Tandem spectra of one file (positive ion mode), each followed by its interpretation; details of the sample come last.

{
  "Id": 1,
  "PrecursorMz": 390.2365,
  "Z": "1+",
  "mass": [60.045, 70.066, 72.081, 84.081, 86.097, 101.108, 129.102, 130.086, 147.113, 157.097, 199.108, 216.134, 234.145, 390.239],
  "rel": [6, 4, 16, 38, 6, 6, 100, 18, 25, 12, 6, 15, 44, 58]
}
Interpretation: By mass alone: 157.097 C7H13N2O2+, 147.113 C6H15N2O2+, 130.086 C6H12NO2+, 129.102 C6H13N2O+, 101.108 C5H13N2+, 86.097 C5H12N+, 84.081 C5H10N+, 72.081 C4H10N+. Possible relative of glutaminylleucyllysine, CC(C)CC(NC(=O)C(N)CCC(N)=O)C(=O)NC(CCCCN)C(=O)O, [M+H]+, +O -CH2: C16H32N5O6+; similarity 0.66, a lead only. Retention time: 59 s.

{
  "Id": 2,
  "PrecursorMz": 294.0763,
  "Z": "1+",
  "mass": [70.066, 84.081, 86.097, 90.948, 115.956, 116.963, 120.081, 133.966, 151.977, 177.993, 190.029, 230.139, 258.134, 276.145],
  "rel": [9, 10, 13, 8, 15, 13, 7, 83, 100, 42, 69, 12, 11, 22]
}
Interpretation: Reads as iron adduct ion (FeC10H22O6+). Retention time: 85 s.

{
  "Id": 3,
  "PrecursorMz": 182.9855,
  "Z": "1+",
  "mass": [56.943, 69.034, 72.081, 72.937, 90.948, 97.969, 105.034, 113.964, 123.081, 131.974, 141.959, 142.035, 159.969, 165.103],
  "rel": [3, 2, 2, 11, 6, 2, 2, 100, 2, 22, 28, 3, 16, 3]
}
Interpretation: Likely inorganic or metal-containing ion. Retention time: 125 s.

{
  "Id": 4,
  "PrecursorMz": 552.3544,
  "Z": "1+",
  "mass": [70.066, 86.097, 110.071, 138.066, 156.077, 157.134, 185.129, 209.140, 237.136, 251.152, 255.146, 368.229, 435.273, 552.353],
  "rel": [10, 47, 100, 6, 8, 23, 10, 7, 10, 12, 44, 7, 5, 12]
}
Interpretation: By mass alone: 157.134 C8H17N2O+, 156.077 C6H10N3O2+, 138.066 C6H8N3O+, 110.071 C5H8N3+, 86.097 C5H12N+, 70.066 C4H8N+. Retention time: 263 s.

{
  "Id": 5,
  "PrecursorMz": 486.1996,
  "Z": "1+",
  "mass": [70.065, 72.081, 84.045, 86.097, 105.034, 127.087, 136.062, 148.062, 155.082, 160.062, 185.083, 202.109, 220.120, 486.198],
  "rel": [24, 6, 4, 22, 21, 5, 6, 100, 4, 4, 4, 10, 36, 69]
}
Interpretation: Tentative composition C23H28N5O7+. Retention time: 269 s.
Peak formulas, by exact mass: 486.198 C23H28N5O7+ (precursor); 220.120 C10H14N5O+; 202.109 C10H12N5+; 185.083 C10H9N4+; 160.062 C7H6N5+; 155.082 C7H11N2O2+; 148.062 C6H6N5+; 136.062 C5H6N5+; 127.087 C6H11N2O+; 105.034 C7H5O+; 86.097 C5H12N+; 84.045 C4H6NO+; 72.081 C4H10N+; 70.065 C4H8N+

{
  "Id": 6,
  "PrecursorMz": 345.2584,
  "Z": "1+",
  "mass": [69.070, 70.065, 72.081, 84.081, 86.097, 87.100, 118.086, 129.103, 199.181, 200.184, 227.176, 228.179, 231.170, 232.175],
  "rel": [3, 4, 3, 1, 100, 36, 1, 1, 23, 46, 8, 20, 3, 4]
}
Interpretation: Tentative composition C17H34N3O4+. The selected precursor is its M+1 isotope peak. Retention time: 269 s.

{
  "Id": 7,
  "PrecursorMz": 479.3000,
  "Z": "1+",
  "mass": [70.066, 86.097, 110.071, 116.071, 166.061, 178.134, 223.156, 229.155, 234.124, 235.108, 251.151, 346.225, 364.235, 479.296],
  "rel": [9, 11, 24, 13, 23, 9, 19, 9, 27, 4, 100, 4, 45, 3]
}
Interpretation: Ion C23H39N6O5+, likely [M+H]+ of C23H38N6O5; structure open. Likely class: Polypeptides. Retention time: 270 s.
Peak formulas, by exact mass: 479.296 C23H39N6O5+ (precursor); 364.235 C18H30N5O3+; 346.225 C18H28N5O2+; 251.151 C12H19N4O2+; 234.124 C12H16N3O2+; 229.155 C11H21N2O3+; 223.156 C11H19N4O+; 178.134 C10H16N3+; 166.061 C7H8N3O2+; 116.071 C5H10NO2+; 110.071 C5H8N3+; 86.097 C5H12N+; 70.066 C4H8N+
Structure candidates for C23H38N6O5 [M+H]+, most likely first: CC(C)CC(NC(=O)C1CCCN1C(=O)C(CC(C)C)NC(=O)C(N)Cc1cnc[nH]1)C(=O)O (in silico): 11%; something else: 89%

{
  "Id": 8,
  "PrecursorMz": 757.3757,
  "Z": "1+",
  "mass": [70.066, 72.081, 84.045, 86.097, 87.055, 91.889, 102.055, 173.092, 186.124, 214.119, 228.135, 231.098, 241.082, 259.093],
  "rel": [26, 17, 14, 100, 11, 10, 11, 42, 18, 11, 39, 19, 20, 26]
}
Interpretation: By mass alone: 173.092 C7H13N2O3+, 102.055 C4H8NO2+, 87.055 C3H7N2O+, 86.097 C5H12N+, 84.045 C4H6NO+, 72.081 C4H10N+, 70.066 C4H8N+. Retention time: 278 s.

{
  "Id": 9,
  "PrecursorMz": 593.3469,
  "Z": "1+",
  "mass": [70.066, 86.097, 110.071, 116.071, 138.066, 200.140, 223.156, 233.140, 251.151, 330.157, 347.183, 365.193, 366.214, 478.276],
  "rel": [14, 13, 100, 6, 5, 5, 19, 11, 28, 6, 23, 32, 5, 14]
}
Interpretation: By mass alone: 138.066 C6H8N3O+, 116.071 C5H10NO2+, 110.071 C5H8N3+, 86.097 C5H12N+, 70.066 C4H8N+. Retention time: 285 s.

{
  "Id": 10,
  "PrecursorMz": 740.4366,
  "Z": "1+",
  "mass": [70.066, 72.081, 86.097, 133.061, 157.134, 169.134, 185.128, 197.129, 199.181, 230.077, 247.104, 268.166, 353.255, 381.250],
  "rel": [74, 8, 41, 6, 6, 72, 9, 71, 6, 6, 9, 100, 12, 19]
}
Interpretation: By mass alone: 169.134 C9H17N2O+, 157.134 C8H17N2O+, 86.097 C5H12N+, 72.081 C4H10N+, 70.066 C4H8N+. Retention time: 287 s.

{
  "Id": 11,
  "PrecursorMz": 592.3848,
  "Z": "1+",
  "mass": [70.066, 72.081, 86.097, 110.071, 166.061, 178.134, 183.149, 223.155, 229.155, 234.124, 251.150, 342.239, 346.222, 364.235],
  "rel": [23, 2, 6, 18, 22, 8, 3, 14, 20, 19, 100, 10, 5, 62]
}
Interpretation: Tentatively CCC(C)C(NC(=O)C1CCCN1C(=O)C(Cc1cnc[nH]1)NC(=O)C(CC(C)C)NC(=O)C(N)CC(C)C)C(=O)O or a related isomer (C29H49N7O6, [M+H]+). Likely class: Polypeptides. Retention time: 333 s.
Peak formulas, by exact mass: 364.235 C18H30N5O3+; 346.222 C17H32NO6+; 342.239 C17H32N3O4+; 251.150 C12H19N4O2+; 234.124 C12H16N3O2+; 229.155 C11H21N2O3+; 223.155 C11H19N4O+; 178.134 C10H16N3+; 166.061 C7H8N3O2+; 110.071 C5H8N3+; 86.097 C5H12N+; 70.066 C4H8N+

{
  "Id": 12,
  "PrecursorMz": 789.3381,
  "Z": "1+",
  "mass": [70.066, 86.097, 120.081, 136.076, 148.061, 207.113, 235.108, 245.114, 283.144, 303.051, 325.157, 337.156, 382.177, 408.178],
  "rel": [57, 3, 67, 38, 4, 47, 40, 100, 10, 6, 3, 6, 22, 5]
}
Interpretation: By mass alone: 136.076 C8H10NO+, 120.081 C8H10N+, 70.066 C4H8N+. Retention time: 338 s.

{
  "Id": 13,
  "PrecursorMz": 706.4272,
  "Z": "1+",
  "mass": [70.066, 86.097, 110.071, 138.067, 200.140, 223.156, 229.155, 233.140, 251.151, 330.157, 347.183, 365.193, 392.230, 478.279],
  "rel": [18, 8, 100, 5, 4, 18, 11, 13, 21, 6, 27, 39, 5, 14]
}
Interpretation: By mass alone: 138.067 C6H8N3O+, 110.071 C5H8N3+, 86.097 C5H12N+, 70.066 C4H8N+. Retention time: 340 s.

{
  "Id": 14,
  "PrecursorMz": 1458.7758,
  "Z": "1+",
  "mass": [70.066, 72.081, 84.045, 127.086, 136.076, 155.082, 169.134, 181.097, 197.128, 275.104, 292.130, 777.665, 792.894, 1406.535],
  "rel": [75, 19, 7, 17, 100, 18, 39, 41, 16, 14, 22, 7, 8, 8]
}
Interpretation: By mass alone: 169.134 C9H17N2O+, 155.082 C7H11N2O2+, 136.076 C8H10NO+, 84.045 C4H6NO+, 72.081 C4H10N+, 70.066 C4H8N+. Retention time: 365 s.

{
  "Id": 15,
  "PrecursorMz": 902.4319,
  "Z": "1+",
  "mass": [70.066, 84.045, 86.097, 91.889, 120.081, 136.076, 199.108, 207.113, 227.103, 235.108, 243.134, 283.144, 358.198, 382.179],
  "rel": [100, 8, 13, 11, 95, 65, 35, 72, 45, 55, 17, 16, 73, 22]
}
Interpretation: Tentatively CC(C)CC(NC(=O)C(CCC(=O)O)NC(=O)C1CCCN1C(=O)C(Cc1ccc(O)cc1)NC(=O)C(Cc1ccccc1)NC(=O)C(Cc1ccc(O)cc1)NC(=O)C(C)N)C(=O)O or a related isomer (C46H59N7O12, [M+H]+). Retention time: 401 s.
Peak formulas, by exact mass: 382.179 C22H20N7+; 283.144 C17H19N2O2+; 243.134 C11H19N2O4+; 235.108 C12H15N2O3+; 227.103 C10H15N2O4+; 207.113 C11H15N2O2+; 199.108 C9H15N2O3+; 136.076 C8H10NO+; 120.081 C8H10N+; 86.097 C5H12N+; 84.045 C4H6NO+; 70.066 C4H8N+
Structure candidates for C46H59N7O12 [M+H]+, most likely first: CC(C)CC(NC(=O)C(CCC(=O)O)NC(=O)C1CCCN1C(=O)C(Cc1ccc(O)cc1)NC(=O)C(Cc1ccccc1)NC(=O)C(Cc1ccc(O)cc1)NC(=O)C(C)N)C(=O)O: 28%; something else: 72%

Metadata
Source given for the study: 818|Bacteroides thetaiotaomicron
Mass spectrometer: Q Exactive
Run details: treatment: Burger extract; method: C18 reverse phase, positive mode, Q Exactive; medium: PSB; time: 0 h; extract: C18 SPE, methanol-water (1:1)
Dataset: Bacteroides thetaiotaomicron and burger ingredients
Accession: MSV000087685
